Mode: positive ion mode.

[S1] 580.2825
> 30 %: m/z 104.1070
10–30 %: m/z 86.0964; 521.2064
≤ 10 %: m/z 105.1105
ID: A weak lead: LPC 20:5, C28H48NO7P, [M+K]+. (p = 0.60). tR 3.3 min.
Annotated peaks: 86.0964 C5H12N+; 104.1070 C5H14NO+; 521.2064 C25H39KO7P+ (C3H9N lost)

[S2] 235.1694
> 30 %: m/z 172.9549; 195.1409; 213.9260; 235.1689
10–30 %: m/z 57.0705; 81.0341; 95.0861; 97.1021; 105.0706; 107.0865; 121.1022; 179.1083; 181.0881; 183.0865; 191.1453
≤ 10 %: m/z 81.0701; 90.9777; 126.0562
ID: Likely formula C15H22O2 ([M+H]+, ion C15H23O2+). tR 2.5 min.

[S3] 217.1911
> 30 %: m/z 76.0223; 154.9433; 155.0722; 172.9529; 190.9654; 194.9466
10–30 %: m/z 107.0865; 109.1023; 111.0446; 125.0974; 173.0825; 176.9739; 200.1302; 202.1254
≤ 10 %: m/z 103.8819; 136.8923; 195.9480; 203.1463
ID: Ion formula probably C11H25N2O2+. This ion alone may not settle the call. Much of the strong signal is not assigned to this ion. tR 1.9 min.

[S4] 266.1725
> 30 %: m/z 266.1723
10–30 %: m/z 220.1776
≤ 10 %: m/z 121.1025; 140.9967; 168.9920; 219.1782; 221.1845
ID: Ion formula C13H25NNaO3+; adduct and structure open. This ion alone may not settle the call. tR 2.6 min.

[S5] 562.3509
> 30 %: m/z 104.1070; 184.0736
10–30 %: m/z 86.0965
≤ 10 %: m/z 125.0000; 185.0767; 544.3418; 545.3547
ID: Likely the lipid PC 20:2 (C28H52NO8P, [M+H]+). (p = 0.83). tR 3.0 min.
Annotated peaks: 86.0965 C5H12N+; 104.1070 C5H14NO+; 125.0000 C2H6O4P+; 184.0736 C5H15NO4P+; 544.3418 C28H51NO7P+ (H2O lost)

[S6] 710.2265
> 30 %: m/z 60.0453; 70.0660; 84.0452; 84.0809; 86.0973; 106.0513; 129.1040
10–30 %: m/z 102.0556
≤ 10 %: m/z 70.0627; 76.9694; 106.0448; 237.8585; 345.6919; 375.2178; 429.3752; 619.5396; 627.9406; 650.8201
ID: Fragments with one fitting formula: 102.0556 C4H8NO2+, 86.0973 C5H12N+, 84.0809 C5H10N+, 84.0452 C4H6NO+, 70.0660 C4H8N+, 60.0453 C2H6NO+. No formula scored well. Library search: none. tR 3.0 min.

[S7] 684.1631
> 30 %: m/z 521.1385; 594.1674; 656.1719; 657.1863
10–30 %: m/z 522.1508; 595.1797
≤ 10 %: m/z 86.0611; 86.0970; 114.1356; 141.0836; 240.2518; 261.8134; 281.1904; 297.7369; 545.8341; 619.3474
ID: Neutral losses: CO to 656.1719. Fragments with one fitting formula: 86.0970 C5H12N+, 86.0611 C4H8NO+. No formula scored well. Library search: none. tR 3.0 min.

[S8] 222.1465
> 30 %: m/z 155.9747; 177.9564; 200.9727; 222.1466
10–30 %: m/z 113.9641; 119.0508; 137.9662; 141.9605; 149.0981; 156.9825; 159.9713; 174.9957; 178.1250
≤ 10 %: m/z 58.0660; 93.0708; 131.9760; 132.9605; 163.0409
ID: Ion formula probably C11H21NNaO2+. This ion alone may not settle the call. Much of the strong signal is not assigned to this ion. tR 2.4 min.

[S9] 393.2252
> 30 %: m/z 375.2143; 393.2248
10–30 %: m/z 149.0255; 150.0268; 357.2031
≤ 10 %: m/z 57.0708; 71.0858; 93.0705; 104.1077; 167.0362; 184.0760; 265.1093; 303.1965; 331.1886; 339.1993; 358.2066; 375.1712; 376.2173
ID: Ion formula C20H34NaO6+; adduct and structure open. This scan alone may not settle the call. tR 2.5 min.

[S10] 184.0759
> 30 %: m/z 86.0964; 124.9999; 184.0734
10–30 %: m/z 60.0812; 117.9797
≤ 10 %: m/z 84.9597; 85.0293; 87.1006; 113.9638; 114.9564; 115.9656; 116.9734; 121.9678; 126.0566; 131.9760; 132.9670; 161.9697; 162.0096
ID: Fragments with one fitting formula: 60.0812 C3H10N+. No formula scored well. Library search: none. tR 3.7 min.

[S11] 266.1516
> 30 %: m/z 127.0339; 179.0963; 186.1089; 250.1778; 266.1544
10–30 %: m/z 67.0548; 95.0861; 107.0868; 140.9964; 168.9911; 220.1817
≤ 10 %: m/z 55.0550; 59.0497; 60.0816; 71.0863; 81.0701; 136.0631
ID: Fragments with one fitting formula: 95.0861 C7H11+, 81.0701 C6H9+, 71.0863 C5H11+, 67.0548 C5H7+, 60.0816 C3H10N+, 59.0497 C3H7O+, 55.0550 C4H7+. No formula scored well. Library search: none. tR 2.8 min.

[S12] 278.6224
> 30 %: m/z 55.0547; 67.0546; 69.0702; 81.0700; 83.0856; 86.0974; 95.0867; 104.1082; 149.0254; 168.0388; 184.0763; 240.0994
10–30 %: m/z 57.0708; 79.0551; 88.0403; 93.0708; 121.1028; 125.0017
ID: Fragments with one fitting formula: 69.0702 C5H9+, 67.0546 C5H7+, 57.0708 C4H9+, 55.0547 C4H7+. No formula scored well. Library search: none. tR 3.3 min.

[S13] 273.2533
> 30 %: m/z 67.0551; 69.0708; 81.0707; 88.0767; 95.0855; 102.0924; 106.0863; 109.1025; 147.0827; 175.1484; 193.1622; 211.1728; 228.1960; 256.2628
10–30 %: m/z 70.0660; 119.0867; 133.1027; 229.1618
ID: Neutral losses: C2H7N to 228.1960. Fragments with one fitting formula: 106.0863 C4H12NO2+, 102.0924 C5H12NO+, 95.0855 C7H11+, 88.0767 C4H10NO+, 70.0660 C4H8N+, 69.0708 C5H9+, 67.0551 C5H7+. Candidate ion formulas, none certain: C15H33N2O2+ 0.25. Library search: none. tR 2.7 min.

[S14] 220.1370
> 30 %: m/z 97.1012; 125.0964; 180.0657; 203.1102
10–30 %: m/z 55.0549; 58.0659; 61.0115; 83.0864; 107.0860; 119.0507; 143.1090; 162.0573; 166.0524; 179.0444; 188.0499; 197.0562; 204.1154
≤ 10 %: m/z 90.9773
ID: Ion formula probably C10H22NO2S+. (p = 0.65). tR 2.1 min.
Annotated peaks: 55.0549 C4H7+; 58.0659 C3H8N+; 61.0115 C2H5S+; 83.0864 C6H11+; 97.1012 C7H13+; 107.0860 C8H11+; 125.0964 C8H13O+ (C2H9NOS lost); 162.0573 C6H12NO2S+ (C4H10 lost); 203.1102 C10H19O2S+ (NH3 lost)

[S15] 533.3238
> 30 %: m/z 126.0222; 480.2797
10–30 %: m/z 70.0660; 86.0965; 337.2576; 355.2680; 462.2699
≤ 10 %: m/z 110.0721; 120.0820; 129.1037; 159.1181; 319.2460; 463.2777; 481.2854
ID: [M+NH4]+ of C26H45NO7S; a weak lead is taurohyocholic acid, CC(CCC(=O)NCCS(=O)(=O)O)C1CCC2C3C(O)C(O)C4CC(O)CCC4(C)C3CCC12C or something close to it. Class: Steroids and steroid derivatives. (p = 0.66). tR 2.3 min.
Chance of each structure for C26H45NO7S [M+NH4]+: 0.19 taurohyocholic acid, CC(CCC(=O)NCCS(=O)(=O)O)C1CCC2C3C(O)C(O)C4CC(O)CCC4(C)C3CCC12C; 0.09 CC(CCC(=O)NCCS(=O)(=O)O)C1CCC2C3(O)CCC4CC(O)CCC4(C)C3CC(O)C12C; 0.72 something else
Annotated peaks: 70.0660 C4H8N+; 86.0965 C5H12N+; 126.0222 C2H8NO3S+; 355.2680 C21H39O2S+; 462.2699 C26H40NO4S+ (H9NO3 lost); 480.2797 C26H42NO5S+ (2 H2O + NH3 lost)

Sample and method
Species: Mus musculus
Instrument: Q-Exactive
Preparation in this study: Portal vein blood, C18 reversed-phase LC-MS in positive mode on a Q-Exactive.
Treatment: air (control)
Medium: high-fat diet
Time: 6 weeks
Latitude and longitude as deposited: 32.84 N, 117.26 W
Material: portal vein blood
Genotype: LDLR knockout
Method: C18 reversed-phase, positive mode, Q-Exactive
Title: Mouse Blood Metabolites
Keywords: Mouse, Blood
